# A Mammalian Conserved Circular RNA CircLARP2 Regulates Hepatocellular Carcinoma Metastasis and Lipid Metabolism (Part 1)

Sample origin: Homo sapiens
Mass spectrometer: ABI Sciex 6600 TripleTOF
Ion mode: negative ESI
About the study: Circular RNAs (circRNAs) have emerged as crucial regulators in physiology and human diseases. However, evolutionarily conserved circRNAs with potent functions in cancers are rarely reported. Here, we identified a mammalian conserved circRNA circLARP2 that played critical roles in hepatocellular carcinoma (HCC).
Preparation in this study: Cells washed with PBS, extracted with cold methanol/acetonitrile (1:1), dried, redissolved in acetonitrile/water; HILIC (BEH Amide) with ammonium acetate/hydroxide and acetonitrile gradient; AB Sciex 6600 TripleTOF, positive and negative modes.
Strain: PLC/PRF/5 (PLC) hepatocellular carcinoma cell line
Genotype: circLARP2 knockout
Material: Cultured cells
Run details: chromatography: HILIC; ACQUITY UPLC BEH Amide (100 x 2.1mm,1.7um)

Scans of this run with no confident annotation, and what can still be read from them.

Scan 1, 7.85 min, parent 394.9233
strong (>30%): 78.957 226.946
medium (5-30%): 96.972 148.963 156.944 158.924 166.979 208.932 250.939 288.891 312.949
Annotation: Reads as inorganic or metal-containing ion.

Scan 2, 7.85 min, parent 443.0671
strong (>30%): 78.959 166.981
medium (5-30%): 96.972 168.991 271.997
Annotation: Reads as inorganic or metal-containing ion.

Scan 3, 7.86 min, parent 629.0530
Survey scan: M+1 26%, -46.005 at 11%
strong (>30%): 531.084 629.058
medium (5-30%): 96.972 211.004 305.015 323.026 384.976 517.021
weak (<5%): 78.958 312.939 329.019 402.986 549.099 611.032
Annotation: Ion formula probably C18H23N4O17P2-.

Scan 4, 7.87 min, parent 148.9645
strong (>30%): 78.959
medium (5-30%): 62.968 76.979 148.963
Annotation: Likely formula C3H3O5P ([M-H]-, ion C3H2O5P-).
Annotated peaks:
- 78.959 = O3P-
- 148.963 = C3H2O5P- precursor
Candidates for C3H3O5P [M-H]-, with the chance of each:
- 2-oxo-3-phosphopropanoic acid, O=C(O)C(=O)CP(=O)=O: 13%
- 3-phosphonoprop-2-ynoic acid, O=C(O)C#CP(=O)(O)O: 8%
- C#CC(=O)OP(=O)(O)O (in silico): 7%
- CC(=O)C12OP(=O)(O1)O2: 5%
- other: 67%

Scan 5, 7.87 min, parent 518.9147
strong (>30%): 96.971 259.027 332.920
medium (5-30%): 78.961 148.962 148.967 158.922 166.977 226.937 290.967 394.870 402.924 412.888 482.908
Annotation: Reads as inorganic or metal-containing ion.

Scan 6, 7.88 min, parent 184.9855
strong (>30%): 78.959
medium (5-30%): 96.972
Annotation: Likely formula C3H7O7P ([M-H]-, ion C3H6O7P-).
Annotated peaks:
- 78.959 = O3P-
Candidates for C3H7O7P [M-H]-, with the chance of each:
- 3-phosphoglyceric acid, O=C(O)C(O)COP(=O)(O)O: 30%
- 2-phosphoglyceric acid, O=C(O)C(CO)OP(=O)(O)O: 25%
- phosphono 2,3-dihydroxypropanoate, O=C(OP(=O)(O)O)C(O)CO: 7%
- other: 38%

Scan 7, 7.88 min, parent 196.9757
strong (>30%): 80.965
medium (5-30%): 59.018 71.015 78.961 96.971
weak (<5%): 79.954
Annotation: Reads as inorganic or metal-containing ion.

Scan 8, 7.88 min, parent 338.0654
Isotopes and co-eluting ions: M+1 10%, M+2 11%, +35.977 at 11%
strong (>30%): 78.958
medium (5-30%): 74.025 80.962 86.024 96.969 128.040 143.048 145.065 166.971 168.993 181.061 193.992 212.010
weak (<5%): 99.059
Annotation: Ion formula probably C10H16N3O8S-. A better scan would help confirm this. Much of the strong signal is not assigned to this ion.

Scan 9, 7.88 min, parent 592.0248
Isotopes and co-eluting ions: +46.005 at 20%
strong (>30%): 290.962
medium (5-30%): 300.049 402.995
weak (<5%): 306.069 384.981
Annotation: Reads as inorganic or metal-containing ion.

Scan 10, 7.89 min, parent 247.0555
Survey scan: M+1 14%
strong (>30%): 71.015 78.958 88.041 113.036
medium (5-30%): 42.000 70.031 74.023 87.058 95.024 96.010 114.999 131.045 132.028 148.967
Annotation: Small ions: 96.010 C4H2NO2-, 88.041 C3H6NO2-, 74.023 C2H4NO2-. Often a marker: 74.023 (glycinate); isomers are possible. No formula scored well. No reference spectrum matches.

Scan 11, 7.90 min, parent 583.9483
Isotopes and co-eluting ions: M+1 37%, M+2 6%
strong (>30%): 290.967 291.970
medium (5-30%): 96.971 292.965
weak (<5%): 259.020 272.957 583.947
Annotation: Reads as inorganic or metal-containing ion.

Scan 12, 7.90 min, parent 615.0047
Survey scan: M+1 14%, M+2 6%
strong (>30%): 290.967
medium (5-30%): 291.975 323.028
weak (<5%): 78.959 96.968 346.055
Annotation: Ion formula probably C14H22N2O19P3-.

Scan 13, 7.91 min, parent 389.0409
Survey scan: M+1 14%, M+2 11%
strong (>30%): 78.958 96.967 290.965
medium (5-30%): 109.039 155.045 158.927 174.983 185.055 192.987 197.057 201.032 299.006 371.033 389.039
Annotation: Ion formula probably C10H18N2O10PS-. Another ion of the same compound would help confirm this. Much of the strong signal is not assigned to this ion.

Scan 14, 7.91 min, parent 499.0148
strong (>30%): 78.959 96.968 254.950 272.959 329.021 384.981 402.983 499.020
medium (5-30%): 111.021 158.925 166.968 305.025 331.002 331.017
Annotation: Reads as inorganic or metal-containing ion. A better scan would help confirm this.

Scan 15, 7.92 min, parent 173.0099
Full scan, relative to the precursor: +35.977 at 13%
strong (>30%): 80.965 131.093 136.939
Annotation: Ion formula probably C6H5O6-. Another ion of the same compound would help confirm this. Much of the strong signal is not assigned to this ion.

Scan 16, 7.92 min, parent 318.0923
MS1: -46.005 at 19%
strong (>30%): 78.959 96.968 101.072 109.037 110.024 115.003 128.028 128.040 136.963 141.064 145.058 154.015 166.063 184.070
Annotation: Ion formula probably C11H16N3O8-. A better scan would help confirm this.

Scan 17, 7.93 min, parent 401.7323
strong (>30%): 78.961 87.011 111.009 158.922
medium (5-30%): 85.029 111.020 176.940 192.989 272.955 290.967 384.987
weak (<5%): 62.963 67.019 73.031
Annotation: Reads as inorganic or metal-containing ion. A better scan would help confirm this.

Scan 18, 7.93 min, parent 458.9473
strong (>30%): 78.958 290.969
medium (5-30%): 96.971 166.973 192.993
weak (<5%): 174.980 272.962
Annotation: Reads as inorganic or metal-containing ion.

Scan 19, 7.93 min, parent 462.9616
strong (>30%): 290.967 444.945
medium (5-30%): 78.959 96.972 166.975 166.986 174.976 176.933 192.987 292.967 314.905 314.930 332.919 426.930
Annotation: Reads as inorganic or metal-containing ion.

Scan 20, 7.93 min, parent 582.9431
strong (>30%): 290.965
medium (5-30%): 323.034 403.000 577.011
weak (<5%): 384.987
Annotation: Reads as inorganic or metal-containing ion.

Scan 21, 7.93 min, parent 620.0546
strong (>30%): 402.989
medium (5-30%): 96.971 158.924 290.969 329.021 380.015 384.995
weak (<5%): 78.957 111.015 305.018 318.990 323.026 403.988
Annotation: [M-H]- of C17H25N3O18P2; best candidate, uncertain: CC(=O)NC1C(OP(=O)(O)OP(=O)(O)OCC2OC(n3ccc(=O)[nH]c3=O)C(O)C2O)OC(C(=O)O)C(O)C1O. A better scan would help confirm this.
Annotated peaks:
- 96.971 = H2O4P-
Candidates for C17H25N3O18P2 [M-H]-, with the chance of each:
- CC(=O)NC1C(OP(=O)(O)OP(=O)(O)OCC2OC(n3ccc(=O)[nH]c3=O)C(O)C2O)OC(C(=O)O)C(O)C1O: 60%
- CC(=O)NC1C(O)OC(C(=O)OP(=O)(O)OP(=O)(O)OCC2OC(n3ccc(=O)[nH]c3=O)C(O)C2O)C(O)C1O: 6%
- COP(=O)(OC1OC(n2ccc(=O)[nH]c2=O)C(O)C1O)OP(=O)(O)OC(=O)C1OC(O)C(NC(C)=O)C(O)C1O: 3%
- other: 31%

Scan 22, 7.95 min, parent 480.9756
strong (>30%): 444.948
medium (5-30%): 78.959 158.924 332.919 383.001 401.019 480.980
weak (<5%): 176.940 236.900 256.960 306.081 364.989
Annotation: Reads as inorganic or metal-containing ion.

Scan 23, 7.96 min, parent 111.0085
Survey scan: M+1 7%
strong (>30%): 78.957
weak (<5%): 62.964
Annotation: Likely formula C5H4O3 ([M-H]-, ion C5H3O3-). Much of the strong signal is not assigned to this ion.

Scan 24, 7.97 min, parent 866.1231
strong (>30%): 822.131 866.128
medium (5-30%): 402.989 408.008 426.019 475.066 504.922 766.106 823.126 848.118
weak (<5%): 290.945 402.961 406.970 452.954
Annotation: Likely Methylmalonyl-CoA, CC(C(=O)O)C(=O)SCCNC(=O)CCNC(=O)C(O)C(C)(C)COP(=O)(O)OP(=O)(O)OCC1OC(n2cnc3c(N)ncnc32)C(O)C1OP(=O)(O)O (C25H40N7O19P3S, [M-H]-). Class: Fatty Acyls.
Annotated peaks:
- 822.131 = C24H39N7O17P3S-
- 848.118 = C25H37N7O18P3S-
- 866.128 = C25H39N7O19P3S- precursor
Candidates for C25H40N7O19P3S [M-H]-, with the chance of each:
- Methylmalonyl-CoA, CC(C(=O)O)C(=O)SCCNC(=O)CCNC(=O)C(O)C(C)(C)COP(=O)(O)OP(=O)(O)OCC1OC(n2cnc3c(N)ncnc32)C(O)C1OP(=O)(O)O: 83%
- other: 17%

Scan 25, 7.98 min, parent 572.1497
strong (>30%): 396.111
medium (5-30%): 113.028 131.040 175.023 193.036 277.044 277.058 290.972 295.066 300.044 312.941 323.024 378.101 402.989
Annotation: Ion formula probably C20H30NO18-.
Annotated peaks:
- 193.036 = C6H9O7-
- 295.066 = C10H15O10-
- 323.024 = C10H11O12-
Candidates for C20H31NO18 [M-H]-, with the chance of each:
- beta-GlcpA-(1->4)-GlcpNAc-(1->4)-GlcpA, CC(=O)NC1C(OC2C(C(=O)O)OC(O)C(O)C2O)OC(CO)C(OC2OC(C(=O)O)C(O)C(O)C2O)C1O: 31%
- CC(=O)NC1C(OC2C(C(=O)O)OC(O)C(O)C2O)OC(CO)C(O)C1OC1OC(C(=O)O)C(O)C(O)C1O: 10%
- CC(=O)NC1C(OC2C(O)C(O)OC(C(=O)O)C2O)OC(CO)C(OC2OC(C(=O)O)C(O)C(O)C2O)C1O: 5%
- other: 54%

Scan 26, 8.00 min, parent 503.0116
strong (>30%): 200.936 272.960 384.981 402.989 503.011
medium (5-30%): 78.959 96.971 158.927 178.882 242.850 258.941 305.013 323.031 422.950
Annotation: Reads as inorganic or metal-containing ion.

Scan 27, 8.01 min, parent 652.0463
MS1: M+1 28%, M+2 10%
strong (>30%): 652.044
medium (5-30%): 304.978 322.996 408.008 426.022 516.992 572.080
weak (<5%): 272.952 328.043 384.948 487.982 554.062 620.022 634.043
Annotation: Likely formula C16H26N5O17P3 ([M-H]-, ion C16H25N5O17P3-).
Annotated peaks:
- 572.080 = C16H24N5O14P2-
- 620.022 = C15H21N5O16P3-
- 652.044 = C16H25N5O17P3- precursor
Candidates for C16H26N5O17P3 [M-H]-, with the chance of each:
- COC1OC(COP(=O)(O)OP(=O)(O)OCC2OC(n3cnc4c(N)ncnc43)C(OP(=O)(O)O)C2O)C(O)C1O (in silico): 13%
- other: 87%

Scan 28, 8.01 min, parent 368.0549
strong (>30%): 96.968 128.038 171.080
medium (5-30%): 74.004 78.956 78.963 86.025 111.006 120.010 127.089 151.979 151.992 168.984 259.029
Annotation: Small ions: 127.089 C6H11N2O-, 86.025 C3H4NO2-. No formula scored well. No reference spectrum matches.

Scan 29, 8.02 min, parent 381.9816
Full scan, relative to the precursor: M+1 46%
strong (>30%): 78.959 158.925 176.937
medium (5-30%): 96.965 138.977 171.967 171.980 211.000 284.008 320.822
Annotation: Reads as inorganic or metal-containing ion.
